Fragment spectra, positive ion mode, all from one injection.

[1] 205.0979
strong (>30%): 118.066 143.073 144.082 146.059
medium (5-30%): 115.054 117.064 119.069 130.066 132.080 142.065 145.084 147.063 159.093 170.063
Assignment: [M+H]+ of C11H12N2O2, probably Tryptophan, NC(Cc1c[nH]c2ccccc12)C(=O)O. Likely class: Indoles and derivatives. RT 0.6 min.
Fragment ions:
115.054 = C9H7+
118.066 = C8H8N+ (*c1c[nH]c2ccccc12)
130.066 = C9H8N+ indolylmethyl (quinolinium)
132.080 = C9H10N+ (*Cc1c[nH]c2ccccc12)
142.065 = C10H8N+
144.082 = C10H10N+
146.059 = C9H8NO+
159.093 = C10H11N2+ tryptophan immonium
Ranked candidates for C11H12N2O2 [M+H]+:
Tryptophan, NC(Cc1c[nH]c2ccccc12)C(=O)O, p=0.72
other, p=0.28

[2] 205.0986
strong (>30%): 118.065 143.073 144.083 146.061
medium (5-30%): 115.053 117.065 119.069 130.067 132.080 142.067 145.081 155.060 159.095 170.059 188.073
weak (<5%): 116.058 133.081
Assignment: [M+H]+ of C11H12N2O2, probably Tryptophan, NC(Cc1c[nH]c2ccccc12)C(=O)O. Likely class: Indoles and derivatives. RT 0.6 min.
Fragment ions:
115.053 = C9H7+
117.065 = C4H9N2O2+
118.065 = C8H8N+ (*c1c[nH]c2ccccc12)
130.067 = C9H8N+ indolylmethyl (quinolinium)
132.080 = C9H10N+ (*Cc1c[nH]c2ccccc12)
142.067 = C10H8N+
144.083 = C10H10N+
146.061 = C9H8NO+
155.060 = C10H7N2+
170.059 = C11H8NO+
188.073 = C11H10NO2+
Ranked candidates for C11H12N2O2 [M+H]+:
Tryptophan, NC(Cc1c[nH]c2ccccc12)C(=O)O, p=0.71
other, p=0.29

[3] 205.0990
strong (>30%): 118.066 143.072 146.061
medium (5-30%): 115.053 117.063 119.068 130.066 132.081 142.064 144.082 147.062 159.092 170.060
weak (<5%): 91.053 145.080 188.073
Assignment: [M+H]+ of C11H12N2O2, probably Tryptophan, NC(Cc1c[nH]c2ccccc12)C(=O)O. Likely class: Indoles and derivatives. RT 0.9 min.
Fragment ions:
91.053 = C7H7+
115.053 = C9H7+
118.066 = C8H8N+ (*c1c[nH]c2ccccc12)
130.066 = C9H8N+ indolylmethyl (quinolinium)
132.081 = C9H10N+ (*Cc1c[nH]c2ccccc12)
142.064 = C10H8N+
144.082 = C10H10N+
146.061 = C9H8NO+
159.092 = C10H11N2+ tryptophan immonium
170.060 = C11H8NO+
188.073 = C11H10NO2+
Ranked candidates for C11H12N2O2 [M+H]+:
Tryptophan, NC(Cc1c[nH]c2ccccc12)C(=O)O, p=0.72
other, p=0.28

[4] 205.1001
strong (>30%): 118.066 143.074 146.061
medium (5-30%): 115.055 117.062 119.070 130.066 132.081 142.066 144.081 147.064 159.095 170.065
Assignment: [M+H]+ of C11H12N2O2, probably Tryptophan, NC(Cc1c[nH]c2ccccc12)C(=O)O. Likely class: Indoles and derivatives. RT 1.0 min.
Fragment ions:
115.055 = C9H7+
118.066 = C8H8N+ (*c1c[nH]c2ccccc12)
130.066 = C9H8N+ indolylmethyl (quinolinium)
132.081 = C9H10N+ (*Cc1c[nH]c2ccccc12)
142.066 = C10H8N+
144.081 = C10H10N+
146.061 = C9H8NO+
Ranked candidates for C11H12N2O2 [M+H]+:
Tryptophan, NC(Cc1c[nH]c2ccccc12)C(=O)O, p=0.72
other, p=0.28

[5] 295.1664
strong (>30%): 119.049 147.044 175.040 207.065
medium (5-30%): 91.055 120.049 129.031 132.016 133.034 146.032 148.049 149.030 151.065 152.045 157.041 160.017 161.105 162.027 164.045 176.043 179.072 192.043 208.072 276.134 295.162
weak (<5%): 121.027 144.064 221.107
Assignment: [M+H]+ of C15H22N2O4, probably Sinapoylputrescine, COc1cc(C=CC(=O)NCCCCN)cc(OC)c1O. RT 1.4 min.
Fragment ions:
91.055 = C7H7+ benzyl/tropylium
119.049 = C8H7O+
121.027 = C7H5O2+
129.031 = C4H5N2O3+
144.064 = C6H10NO3+
147.044 = C9H7O2+ coumaroyl acylium
157.041 = C9H5N2O+
179.072 = C10H11O3+ (*C=Cc1cc(OC)c(O)c(OC)c1)
207.065 = C11H11O4+ (*C(=O)C=Cc1cc(OC)c(O)c(OC)c1)
Ranked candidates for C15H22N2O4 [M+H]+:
Sinapoylputrescine, COc1cc(C=CC(=O)NCCCCN)cc(OC)c1O, p=0.75
other, p=0.25

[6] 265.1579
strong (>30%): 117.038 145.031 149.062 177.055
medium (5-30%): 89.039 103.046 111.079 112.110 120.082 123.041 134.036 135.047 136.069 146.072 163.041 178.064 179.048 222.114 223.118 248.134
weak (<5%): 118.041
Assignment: [M+H]+ of C14H20N2O3, probably Feruloylputrescine, COc1cc(C=CC(=O)NCCCCN)ccc1O. Likely class: Cinnamic acids and derivatives. This scan alone may not settle the call. RT 1.6 min.
Fragment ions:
89.039 = C7H5+
120.082 = C8H10N+
145.031 = C9H5O2+
163.041 = C9H7O3+ caffeoyl acylium
177.055 = C10H9O3+ feruloyl acylium
222.114 = C12H16NO3+
Ranked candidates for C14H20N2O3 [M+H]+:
Feruloylputrescine, COc1cc(C=CC(=O)NCCCCN)ccc1O, p=0.89
other, p=0.11

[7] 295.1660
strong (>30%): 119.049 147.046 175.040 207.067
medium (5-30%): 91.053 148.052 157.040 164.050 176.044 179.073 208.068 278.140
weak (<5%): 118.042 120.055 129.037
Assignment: Ion formula C15H23N2O4+; adduct and structure open. RT 1.6 min.
Fragment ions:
91.053 = C7H7+
119.049 = C8H7O+
147.046 = C9H7O2+
157.040 = C9H5N2O+
207.067 = C11H11O4+
278.140 = C15H20NO4+

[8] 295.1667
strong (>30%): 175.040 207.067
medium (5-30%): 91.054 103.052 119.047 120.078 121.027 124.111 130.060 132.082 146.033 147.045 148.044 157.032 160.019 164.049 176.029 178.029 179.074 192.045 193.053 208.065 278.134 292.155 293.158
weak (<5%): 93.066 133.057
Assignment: [M+H]+ of C15H22N2O4, probably Sinapoylputrescine, COc1cc(C=CC(=O)NCCCCN)cc(OC)c1O. RT 1.7 min.
Fragment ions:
91.054 = C7H7+ benzyl/tropylium
93.066 = C2H9N2O2+
119.047 = C3H7N2O3+
124.111 = C8H14N+
132.082 = C9H10N+
147.045 = C9H7O2+ coumaroyl acylium
207.067 = C11H11O4+ (*C(=O)C=Cc1cc(OC)c(O)c(OC)c1)
Ranked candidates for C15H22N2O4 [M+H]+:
Sinapoylputrescine, COc1cc(C=CC(=O)NCCCCN)cc(OC)c1O, p=0.71
other, p=0.29

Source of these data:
The study covers: Solanum lycopersicum, Capsicum annuum, Solanum umbelliferum
Mass spectrometer: micrOTOF-Q II
Material: fruit
Extract: ethyl acetate:methanol:water 2:2:1
Dataset: 3D Nightshades MTQ
Tags: Plant, Metabolomics, Untargeted Metabolomics, GNPS, Nightshade
